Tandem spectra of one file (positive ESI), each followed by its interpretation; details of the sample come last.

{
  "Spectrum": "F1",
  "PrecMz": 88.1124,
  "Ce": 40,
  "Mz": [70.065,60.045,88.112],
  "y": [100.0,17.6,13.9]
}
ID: Tentative composition C5H14N+. The spectrum may be mixed. Elutes at 282 s.

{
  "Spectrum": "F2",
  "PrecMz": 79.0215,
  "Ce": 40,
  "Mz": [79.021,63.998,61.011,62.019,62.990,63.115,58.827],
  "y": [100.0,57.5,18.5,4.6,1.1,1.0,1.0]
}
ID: [M+H]+ of C2H6OS; probably Dimethyl sulfoxide, C[S+](C)[O-] or a near isomer. Elutes at 279 s.
Ranked candidates for C2H6OS [M+H]+: Dimethyl sulfoxide, C[S+](C)[O-] 45%; none of these 55%
Assigned peaks: 79.021: C2H7OS+ (precursor); 61.011: C2H5S+

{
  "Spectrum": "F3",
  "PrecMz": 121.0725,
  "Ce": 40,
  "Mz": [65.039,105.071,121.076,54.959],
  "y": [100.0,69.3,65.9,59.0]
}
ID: Ion formula C2H9N4O2+; adduct and structure open. This scan alone may not settle the call. Elutes at 280 s.

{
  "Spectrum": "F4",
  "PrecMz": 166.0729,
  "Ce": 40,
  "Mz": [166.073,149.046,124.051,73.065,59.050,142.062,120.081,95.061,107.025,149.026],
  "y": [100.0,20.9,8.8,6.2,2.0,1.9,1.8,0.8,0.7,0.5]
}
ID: Tentatively 7-MeG, Cn1cnc2nc(N)nc(O)c21 (C6H7N5O, [M+H]+). Elutes at 278 s.
Ranked candidates for C6H7N5O [M+H]+: 7-MeG, Cn1cnc2nc(N)nc(O)c21 62%; 9-Methylguanine, Cn1cnc2c(O)nc(N)nc21 6%; none of these 32%
Assigned peaks: 166.073: C6H8N5O+ (precursor); 149.046: C6H5N4O+; 124.051: C5H6N3O+

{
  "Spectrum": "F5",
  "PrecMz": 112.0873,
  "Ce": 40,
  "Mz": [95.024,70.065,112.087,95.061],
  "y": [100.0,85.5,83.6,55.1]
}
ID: Ion formula C5H10N3+; adduct and structure open. Possibly formed in the source. Elutes at 286 s.
Assigned peaks: 112.087: C5H10N3+ (precursor); 95.061: C5H7N2+; 70.065: C4H8N+

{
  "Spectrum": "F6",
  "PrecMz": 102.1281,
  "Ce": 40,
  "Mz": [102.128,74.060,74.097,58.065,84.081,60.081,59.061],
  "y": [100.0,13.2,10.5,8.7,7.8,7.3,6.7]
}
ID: Ion formula C6H16N+; adduct and structure open. The spectrum may be mixed. Elutes at 285 s.

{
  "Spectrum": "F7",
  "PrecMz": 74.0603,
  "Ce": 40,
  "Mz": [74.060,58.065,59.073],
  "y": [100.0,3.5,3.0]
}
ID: Ion formula C3H8NO+; adduct and structure open. The spectrum may be mixed. Elutes at 291 s.

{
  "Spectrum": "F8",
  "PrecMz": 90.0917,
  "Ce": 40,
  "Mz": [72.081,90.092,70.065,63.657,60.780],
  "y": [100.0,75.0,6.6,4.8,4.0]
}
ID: [M+H]+ of C4H11NO; a weak lead is Dimethylethanolamine, CN(C)CCO or something close to it. Class: Organonitrogen compounds. Elutes at 286 s.
Ranked candidates for C4H11NO [M+H]+: Dimethylethanolamine, CN(C)CCO 45%; none of these 55%
Assigned peaks: 90.092: C4H12NO+ (precursor); 72.081: C4H10N+

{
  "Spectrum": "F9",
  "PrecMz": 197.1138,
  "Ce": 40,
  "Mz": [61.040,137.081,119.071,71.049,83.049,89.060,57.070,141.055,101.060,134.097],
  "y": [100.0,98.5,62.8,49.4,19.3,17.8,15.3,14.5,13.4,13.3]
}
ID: Tentative composition C6H17N2O5+. Elutes at 281 s.
Assigned peaks: 137.081: C5H13O4+; 119.071: C5H11O3+; 101.060: C5H9O2+; 89.060: C4H9O2+; 83.049: C5H7O+; 71.049: C4H7O+; 57.070: C4H9+

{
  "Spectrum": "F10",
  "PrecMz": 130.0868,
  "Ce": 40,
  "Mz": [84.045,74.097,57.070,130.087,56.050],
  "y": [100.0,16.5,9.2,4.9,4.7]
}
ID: Ion C6H12NO2+, likely [M+H]+ of C6H11NO2; structure open. The spectrum may be mixed. Elutes at 290 s.
Ranked candidates for C6H11NO2 [M+H]+: Pipecolic acid, O=C(O)C1CCCCN1 31%; none of these 69%
Assigned peaks: 130.087: C6H12NO2+ (precursor); 84.045: C4H6NO+; 74.097: C4H12N+; 57.070: C4H9+; 56.050: C3H6N+

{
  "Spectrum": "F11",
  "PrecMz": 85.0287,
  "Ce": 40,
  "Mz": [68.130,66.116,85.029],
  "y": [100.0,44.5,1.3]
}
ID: Ion formula C4H5O2+; adduct and structure open. Possibly formed in the source. Some main peaks are unassigned, so the spectrum may be mixed. The spectrum may be mixed. Elutes at 292 s.

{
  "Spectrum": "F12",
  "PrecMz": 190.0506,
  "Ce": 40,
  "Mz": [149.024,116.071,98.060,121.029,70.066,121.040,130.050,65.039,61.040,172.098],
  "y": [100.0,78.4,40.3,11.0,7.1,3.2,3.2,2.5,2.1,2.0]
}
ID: Tentative composition C10H8NO3+. The spectrum may be mixed. Elutes at 280 s.

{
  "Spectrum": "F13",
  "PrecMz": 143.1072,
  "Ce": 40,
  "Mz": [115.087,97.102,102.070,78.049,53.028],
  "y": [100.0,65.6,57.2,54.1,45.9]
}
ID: Ion C8H15O2+, likely [M+H]+ of C8H14O2; structure open. Elutes at 284 s.

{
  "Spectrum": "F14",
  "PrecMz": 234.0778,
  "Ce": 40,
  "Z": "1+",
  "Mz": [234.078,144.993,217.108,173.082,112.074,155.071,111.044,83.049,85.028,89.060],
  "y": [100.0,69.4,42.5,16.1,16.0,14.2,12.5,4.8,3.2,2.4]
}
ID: Ion C7H17NNaO4S+, likely [M+Na]+ of C7H17NO4S; structure open. Elutes at 287 s.
Ranked candidates for C7H17NO4S [M+Na]+: C[N+](C)(CCO)CCCS(=O)(=O)[O-] 35%; none of these 65%
Assigned peaks: 234.078: C7H17NNaO4S+ (precursor); 144.993: C3H6NaO3S+; 112.074: C4H11NNaO+; 111.044: C6H7O2+; 85.028: C4H5O2+; 83.049: C5H7O+

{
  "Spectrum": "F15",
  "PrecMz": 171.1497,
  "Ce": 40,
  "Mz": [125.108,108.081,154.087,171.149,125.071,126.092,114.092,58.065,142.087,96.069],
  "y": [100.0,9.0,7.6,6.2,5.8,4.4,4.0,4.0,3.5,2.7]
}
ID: Ion C9H19N2O+, likely [M+H]+ of C9H18N2O; structure open. The spectrum may be mixed. Elutes at 280 s.
Assigned peaks: 171.149: C9H19N2O+ (precursor); 126.092: C7H12NO+; 125.108: C7H13N2+; 108.081: C7H10N+

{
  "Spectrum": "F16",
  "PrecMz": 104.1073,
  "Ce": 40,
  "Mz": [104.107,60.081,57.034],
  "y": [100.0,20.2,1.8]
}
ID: Ion formula C5H14NO+; adduct and structure open. This scan alone may not settle the call. The spectrum may be mixed. Elutes at 287 s.
Assigned peaks: 104.107: C5H14NO+ (precursor); 60.081: C3H10N+; 57.034: C3H5O+

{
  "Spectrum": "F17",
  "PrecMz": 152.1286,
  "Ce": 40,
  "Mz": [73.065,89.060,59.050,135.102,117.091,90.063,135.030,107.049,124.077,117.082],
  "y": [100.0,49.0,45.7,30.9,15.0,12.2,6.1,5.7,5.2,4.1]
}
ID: [M+NH4]+ of C6H14O3; a weak lead is 2-(2-Ethoxyethoxy)ethanol, CCOCCOCCO or something close to it. Elutes at 286 s.
Ranked candidates for C6H14O3 [M+NH4]+: 2-(2-Ethoxyethoxy)ethanol, CCOCCOCCO 47%; none of these 53%
Assigned peaks: 135.102: C6H15O3+; 117.091: C6H13O2+; 89.060: C4H9O2+; 73.065: C4H9O+; 59.050: C3H7O+

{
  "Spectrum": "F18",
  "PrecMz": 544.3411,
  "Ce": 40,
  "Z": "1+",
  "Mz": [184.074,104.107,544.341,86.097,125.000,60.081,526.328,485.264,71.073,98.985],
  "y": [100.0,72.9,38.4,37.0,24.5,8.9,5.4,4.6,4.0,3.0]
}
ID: Tentatively the lipid LPC 20:4 (C28H50NO7P, [M+H]+). Elutes at 278 s.
Assigned peaks: 544.341: C28H51NO7P+ (precursor); 184.074: C5H15NO4P+; 125.000: C2H6O4P+; 104.107: C5H14NO+; 86.097: C5H12N+; 60.081: C3H10N+

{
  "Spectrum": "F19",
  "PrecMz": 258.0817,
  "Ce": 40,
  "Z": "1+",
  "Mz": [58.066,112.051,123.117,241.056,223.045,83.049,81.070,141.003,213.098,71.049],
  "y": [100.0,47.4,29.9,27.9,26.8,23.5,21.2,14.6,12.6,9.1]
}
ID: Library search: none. No formula scored well. Mass differences fit NH3 to 241.056, H2O + NH3 to 223.045. Small ions: 123.117 C9H15+, 58.066 C3H8N+. Elutes at 281 s.

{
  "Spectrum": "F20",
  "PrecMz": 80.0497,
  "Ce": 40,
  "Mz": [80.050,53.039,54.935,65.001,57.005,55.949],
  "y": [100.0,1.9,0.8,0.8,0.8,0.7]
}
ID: Ion formula C5H6N+; adduct and structure open. Elutes at 294 s.

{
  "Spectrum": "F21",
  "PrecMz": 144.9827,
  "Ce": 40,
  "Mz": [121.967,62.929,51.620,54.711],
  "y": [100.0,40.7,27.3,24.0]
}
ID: Likely inorganic or metal-containing ion. Elutes at 290 s.

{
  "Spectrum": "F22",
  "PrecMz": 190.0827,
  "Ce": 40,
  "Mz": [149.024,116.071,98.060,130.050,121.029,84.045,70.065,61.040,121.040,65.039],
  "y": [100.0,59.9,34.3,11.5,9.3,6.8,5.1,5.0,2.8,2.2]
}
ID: Tentative composition C6H12N3O4+. The spectrum may be mixed. Elutes at 286 s.
Assigned peaks: 130.050: C5H8NO3+; 116.071: C5H10NO2+; 98.060: C5H8NO+; 84.045: C4H6NO+; 70.065: C4H8N+

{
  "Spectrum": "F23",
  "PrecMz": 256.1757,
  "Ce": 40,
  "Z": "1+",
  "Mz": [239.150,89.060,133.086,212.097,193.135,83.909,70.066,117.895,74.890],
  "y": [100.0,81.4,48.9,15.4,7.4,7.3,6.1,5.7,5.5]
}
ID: [M+NH4]+ of C10H22O6; probably pentaethylene glycol, OCCOCCOCCOCCOCCO or a near isomer. Elutes at 290 s.
Ranked candidates for C10H22O6 [M+NH4]+: pentaethylene glycol, OCCOCCOCCOCCOCCO 44%; none of these 56%
Assigned peaks: 239.150: C10H23O6+; 133.086: C6H13O3+; 89.060: C4H9O2+

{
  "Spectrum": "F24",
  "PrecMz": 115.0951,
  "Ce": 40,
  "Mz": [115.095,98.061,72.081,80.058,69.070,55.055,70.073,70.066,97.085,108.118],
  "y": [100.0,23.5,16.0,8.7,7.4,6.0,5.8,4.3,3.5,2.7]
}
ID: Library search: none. No formula scored well. Mass differences fit H2O + NH3 to 80.058. The spectrum may be mixed. Elutes at 280 s.

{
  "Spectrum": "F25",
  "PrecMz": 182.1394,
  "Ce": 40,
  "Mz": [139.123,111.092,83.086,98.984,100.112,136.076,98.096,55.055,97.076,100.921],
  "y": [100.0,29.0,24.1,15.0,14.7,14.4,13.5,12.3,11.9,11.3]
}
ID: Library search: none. No formula scored well. Small ions: 139.123 C8H15N2+, 111.092 C6H11N2+, 97.076 C5H9N2+. Elutes at 282 s.

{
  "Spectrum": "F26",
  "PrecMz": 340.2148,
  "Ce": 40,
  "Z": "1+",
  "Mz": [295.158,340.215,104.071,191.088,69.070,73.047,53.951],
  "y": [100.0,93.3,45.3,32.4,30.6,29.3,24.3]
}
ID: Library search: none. No formula scored well. Mass differences fit C2H7N to 295.158. Small ions: 104.071 C4H10NO2+, 69.070 C5H9+. Elutes at 279 s.

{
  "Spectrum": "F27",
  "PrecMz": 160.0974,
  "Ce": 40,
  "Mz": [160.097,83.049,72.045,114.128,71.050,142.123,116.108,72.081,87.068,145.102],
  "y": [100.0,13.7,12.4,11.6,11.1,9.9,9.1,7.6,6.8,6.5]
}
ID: Ion C7H14NO3+, likely [M+H]+ of C7H13NO3; structure open. Elutes at 279 s.
Assigned peaks: 160.097: C7H14NO3+ (precursor); 116.108: C6H14NO+; 83.049: C5H7O+; 72.081: C4H10N+; 72.045: C3H6NO+; 71.050: C4H7O+

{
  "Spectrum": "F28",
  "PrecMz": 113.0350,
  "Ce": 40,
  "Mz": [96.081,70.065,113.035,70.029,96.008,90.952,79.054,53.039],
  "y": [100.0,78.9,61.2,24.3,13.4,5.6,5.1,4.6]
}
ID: Ion formula C4H5N2O2+; adduct and structure open. Some main peaks are unassigned, so the spectrum may be mixed. The spectrum may be mixed. Elutes at 285 s.

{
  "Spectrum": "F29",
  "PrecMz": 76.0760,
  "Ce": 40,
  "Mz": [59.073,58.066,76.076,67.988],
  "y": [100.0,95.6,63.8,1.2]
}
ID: Likely Trimethylamine N-oxide, C[N+](C)(C)[O-] (C3H9NO, [M+H]+). Class: Organonitrogen compounds. This scan alone may not settle the call. Elutes at 283 s.
Ranked candidates for C3H9NO [M+H]+: Trimethylamine N-oxide, C[N+](C)(C)[O-] 84%; none of these 16%
Assigned peaks: 76.076: C3H10NO+ (precursor); 58.066: C3H8N+

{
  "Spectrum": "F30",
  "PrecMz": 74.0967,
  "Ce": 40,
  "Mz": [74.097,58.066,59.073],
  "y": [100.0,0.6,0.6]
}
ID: Ion formula C4H12N+; adduct and structure open. Elutes at 284 s.
Ranked candidates: Tetramethylammonium, C[N+](C)(C)C as [M]+ 30%; N,N-Dimethylethylamine, CCN(C)C as [M+H]+ 9%; none of these 61%
Assigned peaks: 74.097: C4H12N+ (precursor); 58.066: C3H8N+

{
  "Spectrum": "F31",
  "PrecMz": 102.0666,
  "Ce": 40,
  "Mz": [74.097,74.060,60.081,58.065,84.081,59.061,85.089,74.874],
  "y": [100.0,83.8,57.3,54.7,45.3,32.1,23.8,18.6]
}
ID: Ion C3H8N3O+, likely [M+H]+ of C3H7N3O; structure open. The spectrum may be mixed. Elutes at 280 s.

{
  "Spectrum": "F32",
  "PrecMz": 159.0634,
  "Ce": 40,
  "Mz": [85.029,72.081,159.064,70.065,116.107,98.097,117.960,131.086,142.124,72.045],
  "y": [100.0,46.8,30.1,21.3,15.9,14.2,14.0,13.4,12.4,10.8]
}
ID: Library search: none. No formula scored well. Small ions: 85.029 C4H5O2+. The spectrum may be mixed. Elutes at 279 s.

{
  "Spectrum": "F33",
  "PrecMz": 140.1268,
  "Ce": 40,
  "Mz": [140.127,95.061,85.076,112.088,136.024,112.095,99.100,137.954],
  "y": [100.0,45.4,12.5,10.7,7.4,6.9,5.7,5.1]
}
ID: Ion C8H15N2+, likely [M+H]+ of C8H14N2; structure open. What was isolated is the M+1 isotope of that ion. Elutes at 280 s.

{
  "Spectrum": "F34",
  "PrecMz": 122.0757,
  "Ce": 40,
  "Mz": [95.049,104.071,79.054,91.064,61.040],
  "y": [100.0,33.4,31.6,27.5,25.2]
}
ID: Tentative composition C2H9N4O2+. What was isolated is the M+1 isotope of that ion. The spectrum may be mixed. Elutes at 285 s.

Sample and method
Mass spectrometer: Thermo Q Exactive HF-X Orbitrap
Run type: pooled QC
Method: positive ion data-dependent MS/MS
Sample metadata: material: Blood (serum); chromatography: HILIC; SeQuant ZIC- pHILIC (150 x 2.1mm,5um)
Project: Aromatic Microbial Metabolite Hippuric Acid Potentiates Pro-Inflammatory Responses in Macrophages through TLR-MyD88 Signaling and Lipid Remodeling - Non-targeted metabolomics of C57BL/6 mice infected with Escherichia coli
